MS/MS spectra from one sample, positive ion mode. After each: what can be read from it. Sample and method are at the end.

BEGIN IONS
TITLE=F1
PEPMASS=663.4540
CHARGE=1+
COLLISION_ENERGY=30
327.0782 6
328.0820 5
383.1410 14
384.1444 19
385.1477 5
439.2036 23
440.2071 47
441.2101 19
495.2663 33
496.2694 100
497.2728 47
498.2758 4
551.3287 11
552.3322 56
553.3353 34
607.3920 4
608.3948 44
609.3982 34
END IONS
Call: Assigned ions: 495.2663 C30H40O4P+, 439.2036 C26H32O4P+, 383.1410 C22H24O4P+. C42H64O4P+; most likely C42H63O4P as [M+H]+. No structure assigned. Retention time: 5.5 min.

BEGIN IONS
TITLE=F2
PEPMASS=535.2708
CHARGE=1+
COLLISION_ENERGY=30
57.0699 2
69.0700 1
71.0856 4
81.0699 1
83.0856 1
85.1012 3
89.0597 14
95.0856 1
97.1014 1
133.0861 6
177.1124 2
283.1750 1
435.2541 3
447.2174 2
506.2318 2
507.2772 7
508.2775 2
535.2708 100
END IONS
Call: Mass differences fit CO to 507.2772. Fragments with one fitting formula: 133.0861 C6H13O3+, 89.0597 C4H9O2+, 71.0856 C5H11+. Often a marker: 133.0861 (polyethylene glycol unit), 89.0597 (polyethylene glycol unit); isomers are possible. No confident formula. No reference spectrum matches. Retention time: 5.5 min.

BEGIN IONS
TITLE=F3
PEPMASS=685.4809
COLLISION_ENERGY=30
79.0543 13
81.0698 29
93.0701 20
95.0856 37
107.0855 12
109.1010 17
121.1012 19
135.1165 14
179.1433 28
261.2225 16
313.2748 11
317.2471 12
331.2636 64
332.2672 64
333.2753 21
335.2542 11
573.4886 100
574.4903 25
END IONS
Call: C38H70O8P+; most likely C38H69O8P as [M+H]+. No structure assigned. Class: Glycerophospholipids. Retention time: 5.5 min.
Chance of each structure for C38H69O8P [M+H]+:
CCC=CCC=CCC=CCCCCCCCC(=O)OC(COC(=O)CCCCCCCCCCCCCCC)COP(=O)(O)OC: 0.30
CCC=CCC=CCC=CCCCCCCCC(=O)OCC(COP(=O)(O)OC)OC(=O)CCCCCCCCCCCCCCC (in silico): 0.03
not listed: 0.67

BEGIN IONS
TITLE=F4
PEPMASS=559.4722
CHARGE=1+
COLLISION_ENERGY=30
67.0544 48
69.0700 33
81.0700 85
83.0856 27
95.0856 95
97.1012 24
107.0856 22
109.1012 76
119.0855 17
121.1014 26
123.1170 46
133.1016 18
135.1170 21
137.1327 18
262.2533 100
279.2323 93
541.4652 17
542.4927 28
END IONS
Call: Fragments: 279.2323 C18H31O2+, 109.1012 C8H13+, 95.0856 C7H11+, 81.0700 C6H9+. Ion formula probably C36H63O4+. Retention time: 5.5 min.

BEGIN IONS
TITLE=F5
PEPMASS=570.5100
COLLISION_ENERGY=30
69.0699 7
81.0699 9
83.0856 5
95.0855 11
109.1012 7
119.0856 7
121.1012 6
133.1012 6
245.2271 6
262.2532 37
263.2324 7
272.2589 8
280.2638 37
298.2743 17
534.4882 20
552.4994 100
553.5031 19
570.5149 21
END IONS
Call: Mass differences fit H2O to 552.4994, 2 H2O to 534.4882. C34H68NO5+; most likely C34H67NO5 as [M+H]+. No structure assigned. Retention time: 5.6 min.

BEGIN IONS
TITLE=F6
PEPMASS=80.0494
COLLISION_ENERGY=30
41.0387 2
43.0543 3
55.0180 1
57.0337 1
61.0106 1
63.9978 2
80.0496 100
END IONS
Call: Ion formula probably C5H6N+. Retention time: 5.6 min.

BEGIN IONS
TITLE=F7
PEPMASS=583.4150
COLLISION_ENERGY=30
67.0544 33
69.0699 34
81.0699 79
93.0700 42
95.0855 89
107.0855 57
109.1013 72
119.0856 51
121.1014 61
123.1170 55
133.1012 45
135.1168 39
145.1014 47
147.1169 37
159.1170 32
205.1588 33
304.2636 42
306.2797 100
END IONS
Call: Fragments with one fitting formula: 109.1013 C8H13+, 95.0855 C7H11+, 81.0699 C6H9+. No confident formula. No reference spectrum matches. The spectrum may be mixed. Retention time: 5.6 min.

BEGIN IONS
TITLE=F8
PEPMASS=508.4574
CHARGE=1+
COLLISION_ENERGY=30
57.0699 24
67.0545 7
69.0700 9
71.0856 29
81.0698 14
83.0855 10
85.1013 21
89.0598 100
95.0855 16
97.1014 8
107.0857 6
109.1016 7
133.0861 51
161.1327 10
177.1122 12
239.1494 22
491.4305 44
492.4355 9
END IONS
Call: Mass differences fit NH3 to 491.4305. [M+NH4]+ of C28H58O6; a weak lead is 2-[2-[2-[2-(2-octadecoxyethoxy)ethoxy]ethoxy]ethoxy]ethanol, CCCCCCCCCCCCCCCCCCOCCOCCOCCOCCOCCO or something close to it. Class: Organooxygen compounds. Retention time: 5.6 min.
Chance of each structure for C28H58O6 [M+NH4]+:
2-[2-[2-[2-(2-octadecoxyethoxy)ethoxy]ethoxy]ethoxy]ethanol, CCCCCCCCCCCCCCCCCCOCCOCCOCCOCCOCCO: 0.55
not listed: 0.45

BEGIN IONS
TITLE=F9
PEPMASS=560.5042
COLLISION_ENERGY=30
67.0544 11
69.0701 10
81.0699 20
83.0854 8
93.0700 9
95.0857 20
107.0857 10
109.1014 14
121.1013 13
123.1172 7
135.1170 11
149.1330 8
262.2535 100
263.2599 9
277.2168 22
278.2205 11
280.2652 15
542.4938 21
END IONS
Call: Mass differences fit H2O to 542.4938. Ion formula probably C36H66NO3+. Retention time: 5.6 min.

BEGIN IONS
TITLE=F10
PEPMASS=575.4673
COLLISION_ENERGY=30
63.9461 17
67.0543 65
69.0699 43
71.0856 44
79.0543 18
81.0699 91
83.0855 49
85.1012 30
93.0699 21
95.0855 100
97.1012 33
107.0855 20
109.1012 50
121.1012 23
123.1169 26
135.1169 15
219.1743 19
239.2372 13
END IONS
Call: Fragments: 95.0855 C7H11+, 81.0699 C6H9+, 67.0543 C5H7+. Ion formula probably C36H63O5+. The spectrum may be mixed. Retention time: 5.6 min.

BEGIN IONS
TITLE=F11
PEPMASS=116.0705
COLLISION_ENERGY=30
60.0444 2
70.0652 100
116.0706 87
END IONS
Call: Mass differences fit CH2O2 to 70.0652. C5H10NO2+; most likely C5H9NO2 as [M+H]+. No structure assigned. Class: Carboxylic acids and derivatives. Retention time: 5.6 min.
Chance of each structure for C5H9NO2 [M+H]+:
Proline, O=C(O)C1CCCN1: 0.34
2-amino-3-methylbut-3-enoic acid, C=C(C)C(N)C(=O)O: 0.03
not listed: 0.63

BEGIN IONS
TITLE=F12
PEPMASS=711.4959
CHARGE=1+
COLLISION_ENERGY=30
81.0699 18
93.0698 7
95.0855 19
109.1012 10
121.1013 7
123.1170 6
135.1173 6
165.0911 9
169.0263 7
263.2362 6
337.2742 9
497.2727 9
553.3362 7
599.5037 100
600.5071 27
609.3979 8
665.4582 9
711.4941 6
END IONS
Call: [M+H]+ of C40H71O8P; a weak lead is CCCCCC=CCC=CCCCCCCCC(=O)OCC(COP(=O)(O)OC)OC(=O)CCCCCCCC=CCC=CCCCCC or something close to it. Retention time: 5.6 min.
Chance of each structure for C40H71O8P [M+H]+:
CCCCCC=CCC=CCCCCCCCC(=O)OCC(COP(=O)(O)OC)OC(=O)CCCCCCCC=CCC=CCCCCC: 0.55
not listed: 0.45

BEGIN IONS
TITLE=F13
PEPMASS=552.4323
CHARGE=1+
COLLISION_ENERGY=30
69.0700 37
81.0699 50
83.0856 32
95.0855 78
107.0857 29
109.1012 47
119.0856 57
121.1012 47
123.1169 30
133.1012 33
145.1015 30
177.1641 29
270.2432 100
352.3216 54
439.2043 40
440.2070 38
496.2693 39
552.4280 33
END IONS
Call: Fragments with one fitting formula: 119.0856 C9H11+, 95.0855 C7H11+, 81.0699 C6H9+. No confident formula. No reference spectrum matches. Retention time: 5.7 min.

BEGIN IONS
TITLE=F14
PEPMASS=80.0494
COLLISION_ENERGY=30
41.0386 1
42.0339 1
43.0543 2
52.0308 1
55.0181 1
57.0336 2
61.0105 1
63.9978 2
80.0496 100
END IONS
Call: Main product ions: 42.0339 C2H4N+, 41.0386 C3H5+. Ion formula probably C5H6N+. Retention time: 5.7 min.

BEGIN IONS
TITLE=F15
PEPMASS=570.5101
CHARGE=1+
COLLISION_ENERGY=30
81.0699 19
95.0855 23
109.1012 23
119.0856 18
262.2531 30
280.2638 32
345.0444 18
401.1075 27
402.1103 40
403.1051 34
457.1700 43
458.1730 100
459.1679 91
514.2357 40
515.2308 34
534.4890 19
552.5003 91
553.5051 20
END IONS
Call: Mass differences fit H2O to 552.5003. Ion formula C34H68NO5+; adduct and structure open. This scan alone may not settle the call. The spectrum may be mixed. Retention time: 5.7 min.

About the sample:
Source: Medicago sativa (alfalfa silage)
MS platform: Thermo Orbitrap Exploris 120
Study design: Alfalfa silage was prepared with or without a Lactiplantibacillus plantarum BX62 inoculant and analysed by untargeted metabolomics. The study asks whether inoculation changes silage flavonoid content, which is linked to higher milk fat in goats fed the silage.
Material: alfalfa silage
Treatment: Lactiplantibacillus plantarum BX62 inoculation
Method: positive mode
Run details: sample source: BX62 Silage; factor: BX62 inoculation
Project: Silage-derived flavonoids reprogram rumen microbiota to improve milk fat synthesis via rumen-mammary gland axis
